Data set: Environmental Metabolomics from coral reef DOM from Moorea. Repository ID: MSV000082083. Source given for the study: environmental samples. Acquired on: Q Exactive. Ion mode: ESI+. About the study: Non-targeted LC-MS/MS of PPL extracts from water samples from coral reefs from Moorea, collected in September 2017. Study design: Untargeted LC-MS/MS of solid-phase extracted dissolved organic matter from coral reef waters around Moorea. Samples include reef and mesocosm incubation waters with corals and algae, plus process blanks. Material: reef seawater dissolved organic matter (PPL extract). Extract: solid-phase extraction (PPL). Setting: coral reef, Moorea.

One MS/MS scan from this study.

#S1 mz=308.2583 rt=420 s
++++ 60-100%: m/z 158.0815	240.1962 [C14H26NO2+]	308.2583 [precursor]
+++ 25-60%: m/z 98.0602 [C5H8NO+]	104.0707 [C4H10NO2+]	116.0707 [C5H10NO2+]	130.0865 [C6H12NO2+]	170.1177 [C9H16NO2+]	238.1802 [C14H24NO2+]	248.1280
++ 5-25%: m/z 87.0443 [C4H7O2+]	91.0543 [C7H7+]	101.0600 [C5H9O2+]	127.0754 [C7H11O2+]	172.1335 [C9H18NO2+]	173.0813	184.1336 [C10H18NO2+]	190.1076	276.0876	276.1244	290.1454	291.1592
Result: Composition C19H34NO2+; not identified further. A better scan would help confirm this.
